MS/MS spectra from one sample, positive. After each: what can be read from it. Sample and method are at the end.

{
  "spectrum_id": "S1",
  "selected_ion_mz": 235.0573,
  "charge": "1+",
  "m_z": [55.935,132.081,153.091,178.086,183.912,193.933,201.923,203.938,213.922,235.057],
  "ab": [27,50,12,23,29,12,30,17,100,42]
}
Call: Likely inorganic or metal-containing ion. A better scan would help confirm this. Estimated probability 0.78. It comes off at 0.8 min.

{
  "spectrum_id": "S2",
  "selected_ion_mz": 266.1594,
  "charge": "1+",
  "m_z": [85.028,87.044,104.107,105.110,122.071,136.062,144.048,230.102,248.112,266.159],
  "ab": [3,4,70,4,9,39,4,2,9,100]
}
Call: Ion formula probably C11H24NO6+. The call may need more than this one scan. Estimated probability 0.57. It comes off at 0.2 min.
Fragment ions: 266.159 C11H24NO6+ precursor | 136.062 C4H10NO4+ | 104.107 C5H14NO+ | 87.044 C4H7O2+ | 85.028 C4H5O2+
Structure candidates for C11H24NO6 [M]+, most likely first: C[N+](C)(C)CCOC1OC(CO)C(O)C(O)C1O (0.26) | C[N+](C)(C)CCOCC1OC(O)C(O)C(O)C1O (0.03) | not listed (0.71)

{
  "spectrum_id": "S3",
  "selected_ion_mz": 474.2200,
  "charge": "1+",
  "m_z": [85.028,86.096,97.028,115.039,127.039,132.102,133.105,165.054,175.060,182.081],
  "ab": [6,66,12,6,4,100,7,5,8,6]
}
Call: Formula candidates: C18H36NO13+, score 0.10. By mass alone: 115.039 C5H7O3+, 86.096 C5H12N+, 85.028 C4H5O2+. Possible markers: 86.096 (leucine or isoleucine immonium). It comes off at 0.4 min.

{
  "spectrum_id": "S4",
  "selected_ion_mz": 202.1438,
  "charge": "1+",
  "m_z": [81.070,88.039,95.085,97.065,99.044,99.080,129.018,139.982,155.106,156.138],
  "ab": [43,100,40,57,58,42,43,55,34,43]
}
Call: Ion C10H20NO3+, likely [M+H]+ of C10H19NO3; structure open. Estimated probability 0.73. It comes off at 1.6 min.
Fragment ions: 156.138 C9H18NO+ (loss of CH2O2) | 155.106 C9H15O2+ (loss of CH5NO) | 99.080 C6H11O+ | 99.044 C5H7O2+ | 97.065 C6H9O+ | 95.085 C7H11+ | 88.039 C3H6NO2+ | 81.070 C6H9+

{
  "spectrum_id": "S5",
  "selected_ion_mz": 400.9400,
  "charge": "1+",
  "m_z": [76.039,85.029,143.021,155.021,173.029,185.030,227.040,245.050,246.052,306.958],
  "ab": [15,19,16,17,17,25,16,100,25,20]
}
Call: By mass alone: 85.029 C4H5O2+, 76.039 C2H6NO2+. It comes off at 0.2 min.

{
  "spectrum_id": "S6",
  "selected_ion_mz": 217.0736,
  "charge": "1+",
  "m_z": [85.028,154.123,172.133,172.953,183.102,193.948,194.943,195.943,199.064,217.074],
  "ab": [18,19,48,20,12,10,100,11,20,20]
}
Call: Neutral losses: H2O to 199.064. By mass alone: 85.028 C4H5O2+. It comes off at 0.9 min.

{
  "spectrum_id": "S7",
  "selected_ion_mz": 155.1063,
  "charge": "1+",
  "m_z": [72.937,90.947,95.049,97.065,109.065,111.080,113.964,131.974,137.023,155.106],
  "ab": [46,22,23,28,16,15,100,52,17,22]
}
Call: Ion C9H15O2+, likely [M+H]+ of C9H14O2; structure open. Some main peaks are unassigned, so the spectrum may be mixed. It comes off at 0.8 min.

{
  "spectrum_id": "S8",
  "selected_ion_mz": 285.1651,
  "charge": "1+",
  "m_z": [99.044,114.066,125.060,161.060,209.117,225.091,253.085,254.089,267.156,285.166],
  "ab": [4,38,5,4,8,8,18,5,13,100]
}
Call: Neutral losses: H2O to 267.156. It comes off at 1.6 min.

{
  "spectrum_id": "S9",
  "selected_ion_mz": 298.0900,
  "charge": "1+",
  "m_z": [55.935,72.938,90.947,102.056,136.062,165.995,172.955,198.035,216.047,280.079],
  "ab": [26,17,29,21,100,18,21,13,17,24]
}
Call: Formula candidates: C11H17NNaO7+, score 0.61. If right, neutral C11H17NO7, [M+Na]+. If C11H17NNaO7+: fragments: 280.079 C11H15NNaO6+, 216.047 C6H11NNaO6+, 165.995 CH5NNaO7+, 136.062 C4H10NO4+, 102.056 C4H8NO2+. Neutral losses: H2O to 280.079. It comes off at 0.8 min.

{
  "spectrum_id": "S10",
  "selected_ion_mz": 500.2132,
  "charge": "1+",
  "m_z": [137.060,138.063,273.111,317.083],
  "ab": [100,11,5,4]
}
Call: [M+NH4]+ of C23H30O11; a weak lead is COc1cc(C(CO)C(O)c2ccc(OC3OC(CO)C(O)C(O)C3O)c(OC)c2)ccc1O or something close to it. Estimated probability 0.51. It comes off at 0.6 min.
Fragment ions: 273.111 C16H17O4+ | 137.060 C8H9O2+
Structure candidates for C23H30O11 [M+NH4]+, most likely first: Hovetrichoside A, COc1cc(C(CO)C(OC2OC(CO)C(O)C(O)C2O)c2ccc(O)c(OC)c2)ccc1O (0.12) | COc1cc(C(CO)C(O)c2ccc(OC3OC(CO)C(O)C(O)C3O)c(OC)c2)ccc1O (0.11) | not listed (0.77)

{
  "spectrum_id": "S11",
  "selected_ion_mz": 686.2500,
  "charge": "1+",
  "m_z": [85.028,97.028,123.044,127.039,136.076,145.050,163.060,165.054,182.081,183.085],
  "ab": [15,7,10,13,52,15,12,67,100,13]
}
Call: By mass alone: 85.028 C4H5O2+. It comes off at 0.3 min.

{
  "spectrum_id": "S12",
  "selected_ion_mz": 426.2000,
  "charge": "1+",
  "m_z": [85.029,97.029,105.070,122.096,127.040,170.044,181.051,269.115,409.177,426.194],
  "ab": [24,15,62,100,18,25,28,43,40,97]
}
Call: Formula candidates: C23H28N3O5+, score 0.69; C21H29N3NaO5+, score 0.17. If right, neutral C23H27N3O5, [M+H]+. If C23H28N3O5+: fragment formulas: 409.177 C23H25N2O5+, 181.051 C9H9O4+, 170.044 C7H8NO4+, 127.040 C6H7O3+, 122.096 C8H12N+, 105.070 C8H9+, 97.029 C5H5O2+, 85.029 C4H5O2+. Neutral losses: NH3 to 409.177. It comes off at 0.6 min.

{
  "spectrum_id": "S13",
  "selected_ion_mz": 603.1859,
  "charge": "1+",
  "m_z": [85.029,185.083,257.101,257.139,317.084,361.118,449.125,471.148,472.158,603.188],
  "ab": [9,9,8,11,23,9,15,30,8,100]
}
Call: Neutral losses: C5H8O4 to 471.148. By mass alone: 85.029 C4H5O2+. It comes off at 1.6 min.

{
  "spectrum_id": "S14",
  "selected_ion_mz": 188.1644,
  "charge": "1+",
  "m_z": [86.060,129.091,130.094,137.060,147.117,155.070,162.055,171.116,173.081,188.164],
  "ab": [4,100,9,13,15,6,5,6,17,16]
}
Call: Neutral losses: C3H9N to 129.091. It comes off at 1.1 min.

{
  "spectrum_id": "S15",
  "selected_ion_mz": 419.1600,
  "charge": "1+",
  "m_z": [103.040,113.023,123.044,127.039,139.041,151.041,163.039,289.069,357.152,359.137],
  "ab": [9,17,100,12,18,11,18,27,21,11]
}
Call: Formula candidates: C21H24FN2O6+, score 0.86. If right, neutral C21H23FN2O6, [M+H]+. If C21H24FN2O6+: peaks explained: 359.137 C19H20FN2O4+, 289.069 C15H13O6+, 151.041 C5H8FO4+, 139.041 C4H8FO4+, 103.040 C4H7O3+. Neutral losses: C2H4O2 to 359.137. It comes off at 1.2 min.

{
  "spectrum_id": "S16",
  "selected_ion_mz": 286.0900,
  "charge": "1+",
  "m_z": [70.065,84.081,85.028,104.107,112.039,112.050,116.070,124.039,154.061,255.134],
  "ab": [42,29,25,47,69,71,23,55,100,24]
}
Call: Ion C12H16NO7+, likely [M+H]+ of C12H15NO7; structure open. A better scan would help confirm this. Estimated probability 0.70. It comes off at 0.4 min.
Fragment ions: 124.039 C6H6NO2+ | 116.070 C5H10NO2+ | 112.039 C5H6NO2+ | 85.028 C4H5O2+ | 84.081 C5H10N+ | 70.065 C4H8N+

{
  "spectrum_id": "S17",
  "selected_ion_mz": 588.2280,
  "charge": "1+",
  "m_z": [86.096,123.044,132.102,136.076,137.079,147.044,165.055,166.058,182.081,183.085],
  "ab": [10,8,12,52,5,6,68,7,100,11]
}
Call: Formula candidates: C26H38NO14+, score 0.37. By mass alone: 86.096 C5H12N+. It comes off at 0.4 min.

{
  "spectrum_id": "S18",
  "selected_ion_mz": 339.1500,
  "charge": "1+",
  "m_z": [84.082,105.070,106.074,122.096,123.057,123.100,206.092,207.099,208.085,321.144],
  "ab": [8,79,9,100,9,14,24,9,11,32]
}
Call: By mass alone: 122.096 C8H12N+, 105.070 C8H9+, 84.082 C5H10N+. It comes off at 0.5 min.

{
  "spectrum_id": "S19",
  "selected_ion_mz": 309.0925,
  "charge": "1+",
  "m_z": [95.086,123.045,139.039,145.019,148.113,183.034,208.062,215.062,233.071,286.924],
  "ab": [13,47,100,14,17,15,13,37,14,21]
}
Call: By mass alone: 95.086 C7H11+. It comes off at 1.1 min.

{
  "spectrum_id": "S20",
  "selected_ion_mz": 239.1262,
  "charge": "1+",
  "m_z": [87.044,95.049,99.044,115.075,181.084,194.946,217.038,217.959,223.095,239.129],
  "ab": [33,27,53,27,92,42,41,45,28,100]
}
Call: By mass alone: 87.044 C4H7O2+. It comes off at 1.5 min.

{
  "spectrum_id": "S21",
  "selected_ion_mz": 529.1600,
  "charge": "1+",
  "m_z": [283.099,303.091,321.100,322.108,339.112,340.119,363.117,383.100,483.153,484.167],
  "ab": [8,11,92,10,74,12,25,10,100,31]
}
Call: Formula candidates: C29H25N2O8+, score 0.48. Neutral losses: CH2O2 to 483.153, C6H10O4 to 383.100. It comes off at 1.4 min.

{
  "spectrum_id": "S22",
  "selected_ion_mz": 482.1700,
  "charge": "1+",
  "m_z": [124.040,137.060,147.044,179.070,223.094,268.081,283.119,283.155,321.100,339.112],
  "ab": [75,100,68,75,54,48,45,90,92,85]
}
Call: Ion formula probably C22H28NO11+. A better scan would help confirm this. Estimated probability 0.65. It comes off at 1.4 min.
Fragment ions: 283.155 C15H23O5+ | 283.119 C14H19O6+ | 268.081 C12H14NO6+ | 179.070 C10H11O3+ | 147.044 C9H7O2+ | 137.060 C8H9O2+ | 124.040 C6H6NO2+
Structure candidates for C22H27NO11 [M+H]+, most likely first: COc1cc(C(O)C(O)CO)ccc1OC1OC(COC(=O)c2cccnc2)C(O)C(O)C1O (in silico) (0.13) | not listed (0.87)

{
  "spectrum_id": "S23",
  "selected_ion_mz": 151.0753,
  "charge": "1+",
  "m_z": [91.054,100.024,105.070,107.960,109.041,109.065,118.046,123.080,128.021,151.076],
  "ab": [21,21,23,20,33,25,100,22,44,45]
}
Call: Ion formula C9H11O2+; adduct and structure open. Some main peaks are unassigned, so the spectrum may be mixed. It comes off at 0.7 min.

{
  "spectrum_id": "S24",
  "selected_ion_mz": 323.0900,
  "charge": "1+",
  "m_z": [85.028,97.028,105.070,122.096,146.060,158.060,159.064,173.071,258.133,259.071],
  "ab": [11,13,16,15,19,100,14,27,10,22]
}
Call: Formula candidates: C11H19N2O7S+, score 0.11. By mass alone: 122.096 C8H12N+, 105.070 C8H9+, 85.028 C4H5O2+. It comes off at 0.5 min.

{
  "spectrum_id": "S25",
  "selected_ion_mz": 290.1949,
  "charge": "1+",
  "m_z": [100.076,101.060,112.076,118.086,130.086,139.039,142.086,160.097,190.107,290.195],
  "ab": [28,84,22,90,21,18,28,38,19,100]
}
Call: Ion formula probably C14H28NO5+. This ion alone may not settle the call. Estimated probability 0.78. It comes off at 1.9 min.
Fragment ions: 290.195 C14H28NO5+ precursor | 190.107 C8H16NO4+ | 160.097 C7H14NO3+ | 142.086 C7H12NO2+ | 139.039 C7H7O3+ | 130.086 C6H12NO2+ | 118.086 C5H12NO2+ | 112.076 C6H10NO+ | 101.060 C5H9O2+ | 100.076 C5H10NO+

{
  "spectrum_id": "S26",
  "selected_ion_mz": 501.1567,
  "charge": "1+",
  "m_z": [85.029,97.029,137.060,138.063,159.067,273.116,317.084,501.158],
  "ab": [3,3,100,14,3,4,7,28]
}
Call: [M+Na]+ of C20H30O13; a weak lead is Kelampayoside A, COc1cc(OC2OC(COC3OCC(O)(CO)C3O)C(O)C(O)C2O)cc(OC)c1OC or something close to it. Estimated probability 0.60. It comes off at 0.6 min.
Fragment ions: 501.158 C20H30NaO13+ precursor | 273.116 C9H21O9+ | 137.060 C8H9O2+
Structure candidates for C20H30O13 [M+Na]+, most likely first: Kelampayoside A, COc1cc(OC2OC(COC3OCC(O)(CO)C3O)C(O)C(O)C2O)cc(OC)c1OC (0.10) | COc1cc(OC2OC(COC3OCC(O)C(O)C3O)C(O)C(O)C2O)cc(OC)c1OC (0.05) | not listed (0.85)

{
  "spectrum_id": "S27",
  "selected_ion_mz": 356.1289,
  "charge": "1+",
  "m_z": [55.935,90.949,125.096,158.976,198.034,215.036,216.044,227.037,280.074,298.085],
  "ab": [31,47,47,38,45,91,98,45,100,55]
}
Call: Reads as iron adduct ion (FeC16H28O5+). Estimated probability 0.83. It comes off at 0.8 min.

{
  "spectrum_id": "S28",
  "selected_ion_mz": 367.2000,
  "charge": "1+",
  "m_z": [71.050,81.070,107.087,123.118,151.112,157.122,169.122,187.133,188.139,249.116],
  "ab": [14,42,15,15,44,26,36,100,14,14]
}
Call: Ion formula probably C22H27N2O3+. Estimated probability 0.59. It comes off at 1.5 min.
Fragment ions: 187.133 C10H19O3+ | 169.122 C10H17O2+ | 157.122 C9H17O2+ | 151.112 C10H15O+ | 123.118 C9H15+ | 107.087 C8H11+ | 81.070 C6H9+ | 71.050 C4H7O+

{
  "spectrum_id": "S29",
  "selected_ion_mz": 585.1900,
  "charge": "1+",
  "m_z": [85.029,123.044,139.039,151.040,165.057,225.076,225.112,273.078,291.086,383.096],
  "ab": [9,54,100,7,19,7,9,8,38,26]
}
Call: Tentatively EDTA, O=C(O)CN(CCN(CC(=O)O)CC(=O)O)CC(=O)O (C10H16N2O8, [2M+H]+). This ion alone may not settle the call. Estimated probability 0.63. It comes off at 0.7 min.
Fragment ions: 139.039 C7H7O3+ | 123.044 C7H7O2+ | 85.029 C4H5O2+

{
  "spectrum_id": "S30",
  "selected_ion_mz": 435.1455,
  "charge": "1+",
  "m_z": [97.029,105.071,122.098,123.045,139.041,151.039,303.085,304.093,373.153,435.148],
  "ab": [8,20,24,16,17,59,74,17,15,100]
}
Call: Ion formula probably C25H23O7+. This ion alone may not settle the call. Estimated probability 0.56. It comes off at 0.5 min.
Fragment ions: 435.148 C25H23O7+ precursor | 303.085 C16H15O6+ | 151.039 C8H7O3+ | 123.045 C7H7O2+ | 105.071 C8H9+ | 97.029 C5H5O2+

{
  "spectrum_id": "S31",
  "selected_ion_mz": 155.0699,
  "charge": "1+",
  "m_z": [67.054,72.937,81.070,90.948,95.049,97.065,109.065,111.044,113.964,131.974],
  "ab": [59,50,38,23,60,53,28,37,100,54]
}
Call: Ion formula C8H11O3+; adduct and structure open. Estimated probability 0.96. It comes off at 1.1 min.
Fragment ions: 111.044 C6H7O2+ (loss of C2H4O) | 109.065 C7H9O+ (loss of CH2O2) | 97.065 C6H9O+ (loss of C2H2O2) | 95.049 C6H7O+ (loss of C2H4O2) | 81.070 C6H9+ (loss of C2H2O3) | 67.054 C5H7+ (loss of C3H4O3)

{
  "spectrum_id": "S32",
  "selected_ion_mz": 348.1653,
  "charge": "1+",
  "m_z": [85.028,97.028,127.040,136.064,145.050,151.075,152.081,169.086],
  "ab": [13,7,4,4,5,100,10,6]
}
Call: Likely COc1cc(CCO)ccc1OC1OC(CO)C(O)C(O)C1O or a close isomer (C15H22O8, [M+NH4]+). Estimated probability 0.80. It comes off at 0.7 min.
Fragment ions: 169.086 C9H13O3+ | 151.075 C9H11O2+ | 145.050 C6H9O4+ | 127.040 C6H7O3+ | 97.028 C5H5O2+ | 85.028 C4H5O2+
Structure candidates for C15H22O8 [M+NH4]+, most likely first: COc1cc(CCO)ccc1OC1OC(CO)C(O)C(O)C1O (0.12) | COc1cc(CCOC2OC(CO)C(O)C(O)C2O)ccc1O (0.08) | COc1ccc(CCO)cc1OC1OC(CO)C(O)C(O)C1O (in silico) (0.03) | not listed (0.77)

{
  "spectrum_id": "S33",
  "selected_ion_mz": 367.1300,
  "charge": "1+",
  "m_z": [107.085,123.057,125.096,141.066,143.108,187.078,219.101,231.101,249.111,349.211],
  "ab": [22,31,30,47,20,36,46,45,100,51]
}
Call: Unknown. It comes off at 1.9 min.

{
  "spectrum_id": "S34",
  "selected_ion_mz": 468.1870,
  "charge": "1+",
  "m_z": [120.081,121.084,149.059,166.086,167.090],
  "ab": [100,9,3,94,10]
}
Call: By mass alone: 120.081 C8H10N+. Possible markers: 120.081 (phenylalanine immonium). It comes off at 0.5 min.

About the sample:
Source: Homo sapiens
Instrument: Q Exactive
Preparation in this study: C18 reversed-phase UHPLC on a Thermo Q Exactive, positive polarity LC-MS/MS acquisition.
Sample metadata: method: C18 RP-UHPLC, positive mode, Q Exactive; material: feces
Project: ONR HumanStudy
Tags: Sleep
